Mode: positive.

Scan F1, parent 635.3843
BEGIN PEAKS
133.0858;999 [C6H13O3+ (piece *CCOCCOCCO)]
89.0594;694 [C4H9O2+ (piece *CCOCCO)]
177.1117;447 [C8H17O4+ (piece *CCOCCOCCOCCO)]
221.1407;169
87.0448;161 [C4H7O2+]
219.1232;105 [C10H19O5+]
178.1151;74
635.3899;68 [precursor]
632.3469;52
117.0908;43 [C6H13O2+]
END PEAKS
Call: Likely HO-PEG14-OH, OCCOCCOCCOCCOCCOCCOCCOCCOCCOCCOCCOCCOCCOCCO (C28H58O15, [M+H]+). tR 2.4 min.
Chance of each structure for C28H58O15 [M+H]+: HO-PEG14-OH, OCCOCCOCCOCCOCCOCCOCCOCCOCCOCCOCCOCCOCCOCCO, p=78%; none of these, p=22%

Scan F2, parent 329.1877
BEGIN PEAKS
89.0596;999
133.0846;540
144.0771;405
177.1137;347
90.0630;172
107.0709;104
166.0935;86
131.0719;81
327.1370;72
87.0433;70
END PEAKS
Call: Low-mass fragments fit 107.0709 C4H11O3+, 89.0596 C4H9O2+, 87.0433 C4H7O2+. Often a marker: 89.0596 (polyethylene glycol unit); isomers are possible. No confident formula. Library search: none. tR 2.4 min.

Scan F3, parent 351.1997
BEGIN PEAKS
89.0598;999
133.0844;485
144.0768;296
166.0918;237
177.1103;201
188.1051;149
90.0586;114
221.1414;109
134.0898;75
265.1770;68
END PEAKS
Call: Tentative composition C16H31O8+. A better scan would help confirm this. tR 2.4 min.

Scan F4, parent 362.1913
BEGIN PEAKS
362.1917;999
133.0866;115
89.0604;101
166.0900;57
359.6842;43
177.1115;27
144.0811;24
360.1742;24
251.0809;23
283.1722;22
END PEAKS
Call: Low-mass fragments fit 144.0811 C10H10N+, 133.0866 C6H13O3+, 89.0604 C4H9O2+. Often a marker: 133.0866 (polyethylene glycol unit), 89.0604 (polyethylene glycol unit); isomers are possible. No confident formula. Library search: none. tR 2.4 min.

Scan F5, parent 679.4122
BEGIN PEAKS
133.0859;999 [C6H13O3+ (piece *CCOCCOCCO)]
89.0586;675
177.1138;459
679.4081;170 [precursor]
87.0435;155 [C4H7O2+]
221.1372;131 [C10H21O5+ (piece *CCOCCOCCOCCOCCO)]
309.1882;81
134.0876;77
239.1533;71
265.1683;70
END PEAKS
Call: Likely HO-PEG15-OH, OCCOCCOCCOCCOCCOCCOCCOCCOCCOCCOCCOCCOCCOCCOCCO (C30H62O16, [M+H]+). A better scan would help confirm this. tR 2.4 min.
Chance of each structure for C30H62O16 [M+H]+: HO-PEG15-OH, OCCOCCOCCOCCOCCOCCOCCOCCOCCOCCOCCOCCOCCOCCOCCO, p=78%; none of these, p=22%

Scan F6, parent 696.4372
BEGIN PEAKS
89.0599;999 [C4H9O2+ (piece *CCOCCO)]
696.4341;841 [precursor]
133.0856;706 [C6H13O3+ (piece *CCOCCOCCO)]
679.4140;661 [C30H63O16+]
177.1105;543
680.4108;257
87.0434;164 [C4H7O2+]
175.0977;136
353.2129;109
221.1368;106 [C10H21O5+ (piece *CCOCCOCCOCCOCCO)]
END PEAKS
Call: Likely HO-PEG15-OH, OCCOCCOCCOCCOCCOCCOCCOCCOCCOCCOCCOCCOCCOCCOCCO (C30H62O16, [M+NH4]+). tR 2.4 min.
Chance of each structure for C30H62O16 [M+NH4]+: HO-PEG15-OH, OCCOCCOCCOCCOCCOCCOCCOCCOCCOCCOCCOCCOCCOCCOCCO, p=74%; none of these, p=26%

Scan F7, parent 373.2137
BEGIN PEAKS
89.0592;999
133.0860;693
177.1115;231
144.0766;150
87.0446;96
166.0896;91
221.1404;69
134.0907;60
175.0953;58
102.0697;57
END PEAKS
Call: Probably not a sample metabolite as such: magnesium adduct ion, MgC17H35NO4S+. tR 2.5 min.

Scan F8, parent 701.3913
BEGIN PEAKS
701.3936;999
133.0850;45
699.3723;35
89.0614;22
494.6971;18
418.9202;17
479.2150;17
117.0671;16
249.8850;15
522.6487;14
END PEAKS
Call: Ion formula C30H62NaO16+; adduct and structure open. This ion alone may not settle the call. tR 2.5 min.

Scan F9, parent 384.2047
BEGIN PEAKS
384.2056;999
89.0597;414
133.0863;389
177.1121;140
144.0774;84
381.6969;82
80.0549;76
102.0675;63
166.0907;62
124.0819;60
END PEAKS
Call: Low-mass fragments fit 133.0863 C6H13O3+, 89.0597 C4H9O2+. Often a marker: 133.0863 (polyethylene glycol unit), 89.0597 (polyethylene glycol unit); isomers are possible. No confident formula. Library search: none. tR 2.5 min.

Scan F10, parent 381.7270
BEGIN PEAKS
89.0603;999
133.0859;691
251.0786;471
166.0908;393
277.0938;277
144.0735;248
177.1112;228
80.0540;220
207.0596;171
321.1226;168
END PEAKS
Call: Low-mass fragments fit 89.0603 C4H9O2+. Often a marker: 89.0603 (polyethylene glycol unit); isomers are possible. No confident formula. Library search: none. tR 2.5 min.

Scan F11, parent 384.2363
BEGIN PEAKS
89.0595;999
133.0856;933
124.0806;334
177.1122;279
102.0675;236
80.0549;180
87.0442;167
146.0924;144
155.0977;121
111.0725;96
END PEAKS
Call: Low-mass fragments fit 89.0595 C4H9O2+, 87.0442 C4H7O2+. Often a marker: 89.0595 (polyethylene glycol unit); isomers are possible. No confident formula. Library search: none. tR 2.5 min.

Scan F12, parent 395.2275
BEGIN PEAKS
89.0596;999 [C4H9O2+]
133.0856;626 [C6H13O3+]
177.1112;261 [C8H17O4+]
144.0763;253
166.0882;218
102.0683;146
393.3022;144
107.0701;104 [C4H11O3+]
221.1372;101 [C10H21O5+]
155.0972;98
END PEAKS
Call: Tentative composition C18H35O9+. A better scan would help confirm this. tR 2.5 min.

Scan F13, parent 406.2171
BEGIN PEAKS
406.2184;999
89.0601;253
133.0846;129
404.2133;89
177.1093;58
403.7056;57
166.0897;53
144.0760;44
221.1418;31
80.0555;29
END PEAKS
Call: Low-mass fragments fit 144.0760 C5H10N3O2+, 89.0601 C4H9O2+. Often a marker: 89.0601 (polyethylene glycol unit); isomers are possible. No confident formula. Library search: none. tR 2.5 min.

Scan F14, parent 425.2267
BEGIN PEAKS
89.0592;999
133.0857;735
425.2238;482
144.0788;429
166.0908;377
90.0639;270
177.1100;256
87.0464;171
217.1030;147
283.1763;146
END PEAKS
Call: Low-mass fragments fit 89.0592 C4H9O2+. Often a marker: 89.0592 (polyethylene glycol unit); isomers are possible. No confident formula. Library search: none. tR 2.5 min.

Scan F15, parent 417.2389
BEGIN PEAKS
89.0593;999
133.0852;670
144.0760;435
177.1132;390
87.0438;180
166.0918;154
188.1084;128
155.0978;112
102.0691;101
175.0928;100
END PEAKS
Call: Low-mass fragments fit 144.0760 C5H10N3O2+, 89.0593 C4H9O2+, 87.0438 C4H7O2+. Often a marker: 89.0593 (polyethylene glycol unit); isomers are possible. No confident formula. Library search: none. tR 2.5 min.

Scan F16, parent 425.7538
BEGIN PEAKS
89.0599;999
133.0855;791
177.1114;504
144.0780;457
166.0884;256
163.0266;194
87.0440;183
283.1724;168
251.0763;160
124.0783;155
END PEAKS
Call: Low-mass fragments fit 89.0599 C4H9O2+, 87.0440 C4H7O2+. Often a marker: 89.0599 (polyethylene glycol unit); isomers are possible. No confident formula. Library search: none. tR 2.5 min.

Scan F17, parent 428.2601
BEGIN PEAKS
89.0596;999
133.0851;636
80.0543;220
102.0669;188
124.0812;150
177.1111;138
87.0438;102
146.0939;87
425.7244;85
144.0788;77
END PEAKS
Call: Low-mass fragments fit 89.0596 C4H9O2+, 87.0438 C4H7O2+. Often a marker: 89.0596 (polyethylene glycol unit); isomers are possible. No confident formula. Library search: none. tR 2.5 min.

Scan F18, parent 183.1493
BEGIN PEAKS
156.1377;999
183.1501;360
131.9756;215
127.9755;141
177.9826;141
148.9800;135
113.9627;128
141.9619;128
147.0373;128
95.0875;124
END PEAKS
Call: C10H19N2O+; most likely C10H18N2O as [M+H]+. No structure assigned. tR 2.5 min.

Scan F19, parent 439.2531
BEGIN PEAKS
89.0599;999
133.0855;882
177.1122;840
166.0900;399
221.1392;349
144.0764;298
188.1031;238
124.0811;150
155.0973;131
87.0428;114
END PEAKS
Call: Low-mass fragments fit 144.0764 C5H10N3O2+, 89.0599 C4H9O2+. Often a marker: 89.0599 (polyethylene glycol unit); isomers are possible. No confident formula. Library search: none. tR 2.5 min.

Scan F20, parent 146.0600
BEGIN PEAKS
118.0645;999 [C8H8N+]
146.0600;934 [precursor]
119.0684;115
117.0588;97
91.0528;92
128.9500;50
END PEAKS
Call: Ion formula C9H8NO+; adduct and structure open. A better scan would help confirm this. tR 2.6 min.

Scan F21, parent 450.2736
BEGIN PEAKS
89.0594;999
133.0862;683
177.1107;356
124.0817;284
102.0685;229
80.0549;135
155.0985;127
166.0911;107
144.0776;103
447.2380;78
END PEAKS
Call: Low-mass fragments fit 133.0862 C6H13O3+, 89.0594 C4H9O2+. Often a marker: 133.0862 (polyethylene glycol unit), 89.0594 (polyethylene glycol unit); isomers are possible. No confident formula. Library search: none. tR 2.6 min.

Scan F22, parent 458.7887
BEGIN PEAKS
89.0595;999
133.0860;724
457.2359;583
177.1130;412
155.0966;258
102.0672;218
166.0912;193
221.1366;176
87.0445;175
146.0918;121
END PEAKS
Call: Low-mass fragments fit 146.0918 C5H12N3O2+, 89.0595 C4H9O2+, 87.0445 C4H7O2+. Often a marker: 89.0595 (polyethylene glycol unit); isomers are possible. No confident formula. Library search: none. tR 2.6 min.

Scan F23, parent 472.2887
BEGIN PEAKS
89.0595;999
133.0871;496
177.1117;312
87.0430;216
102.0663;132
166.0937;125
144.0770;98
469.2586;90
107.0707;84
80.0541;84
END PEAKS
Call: Low-mass fragments fit 107.0707 C4H11O3+, 89.0595 C4H9O2+, 87.0430 C4H7O2+. Often a marker: 89.0595 (polyethylene glycol unit); isomers are possible. No confident formula. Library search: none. tR 2.6 min.

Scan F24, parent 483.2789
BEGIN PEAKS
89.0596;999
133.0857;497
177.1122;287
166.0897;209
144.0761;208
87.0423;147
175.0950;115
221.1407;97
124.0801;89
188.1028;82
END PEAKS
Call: Low-mass fragments fit 144.0761 C5H10N3O2+, 89.0596 C4H9O2+. Often a marker: 89.0596 (polyethylene glycol unit); isomers are possible. No confident formula. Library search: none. tR 2.6 min.

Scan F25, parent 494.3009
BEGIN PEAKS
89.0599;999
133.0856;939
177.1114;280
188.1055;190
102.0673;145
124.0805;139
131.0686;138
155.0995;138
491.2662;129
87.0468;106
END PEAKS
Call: Low-mass fragments fit 89.0599 C4H9O2+. Often a marker: 89.0599 (polyethylene glycol unit); isomers are possible. No confident formula. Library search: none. tR 2.6 min.

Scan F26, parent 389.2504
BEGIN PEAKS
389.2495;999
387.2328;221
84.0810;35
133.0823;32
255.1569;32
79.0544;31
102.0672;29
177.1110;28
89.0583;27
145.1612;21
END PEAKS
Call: Low-mass fragments fit 84.0810 C5H10N+, 79.0544 C6H7+. Often a marker: 84.0810 (lysine or pipecolate immonium); isomers are possible. No confident formula. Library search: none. tR 2.6 min.

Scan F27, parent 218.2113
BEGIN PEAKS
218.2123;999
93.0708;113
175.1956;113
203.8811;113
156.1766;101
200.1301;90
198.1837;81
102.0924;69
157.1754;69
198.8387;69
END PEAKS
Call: Tentative composition C12H28NO2+. tR 2.7 min.

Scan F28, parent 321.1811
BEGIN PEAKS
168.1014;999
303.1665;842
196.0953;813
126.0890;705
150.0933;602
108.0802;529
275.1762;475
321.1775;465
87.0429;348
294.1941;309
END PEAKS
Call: C17H25N2O4+; most likely C17H24N2O4 as [M+H]+. No structure assigned. tR 2.7 min.

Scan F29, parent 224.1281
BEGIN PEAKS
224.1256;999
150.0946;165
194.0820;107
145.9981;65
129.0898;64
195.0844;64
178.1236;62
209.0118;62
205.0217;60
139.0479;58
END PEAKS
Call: Precursor loses CH2O2 to 178.1236. No confident formula. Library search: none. tR 2.7 min.

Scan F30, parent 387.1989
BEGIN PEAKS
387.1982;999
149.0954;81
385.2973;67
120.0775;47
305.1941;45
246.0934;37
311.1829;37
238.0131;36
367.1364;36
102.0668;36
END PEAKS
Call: Ion formula C17H32NaO8+; adduct and structure open. This ion alone may not settle the call. tR 2.7 min.

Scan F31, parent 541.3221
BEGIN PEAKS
215.1278;999 [C11H19O4+]
89.0602;235 [C4H9O2+]
133.0855;216 [C6H13O3+]
523.3123;169 [C25H47O11+]
216.1307;134
303.1798;125 [C15H27O6+]
87.0451;91
99.0433;90 [C5H7O2+]
259.1527;86 [C13H23O5+]
197.1199;84
END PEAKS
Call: Tentative composition C25H49O12+. tR 2.8 min.
Chance of each structure for C25H48O12 [M+H]+: O=C(O)CCCCCCCC(=O)OCCOCCOCCOCCOCCOCCOCCOCCO (in silico), p=17%; none of these, p=83%

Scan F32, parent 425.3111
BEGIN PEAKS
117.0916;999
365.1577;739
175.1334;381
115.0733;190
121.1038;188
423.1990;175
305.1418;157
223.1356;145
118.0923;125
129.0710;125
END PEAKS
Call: Tentatively PPG (7), CC(O)COC(C)COC(C)COC(C)COC(C)COC(C)COC(C)CO (C21H44O8, [M+H]+). tR 2.8 min.

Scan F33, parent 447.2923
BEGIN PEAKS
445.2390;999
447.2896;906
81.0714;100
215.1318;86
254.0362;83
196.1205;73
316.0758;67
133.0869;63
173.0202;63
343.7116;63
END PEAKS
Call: Tentative composition C21H44NaO8+. This ion alone may not settle the call. tR 2.8 min.

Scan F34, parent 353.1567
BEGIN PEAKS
353.1567;999 [precursor]
293.1339;200 [C14H22NaO5+]
151.1120;115 [C10H15O+]
233.1160;91
143.1074;77 [C8H15O2+]
95.0487;52 [C6H7O+]
294.1376;51
93.0701;41 [C7H9+]
211.1359;37
81.0697;26 [C6H9+]
END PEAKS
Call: Tentative composition C16H26NaO7+. tR 2.9 min.

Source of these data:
Organism: Homo sapiens
MS platform: maXis
Sample: treatment: diet with fewer than 10 types of plants; method: maXis QTOF LC-MS
Project: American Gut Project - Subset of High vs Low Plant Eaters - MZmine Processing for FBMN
Keywords: Metabolomics, Feature Based Molecular Networking
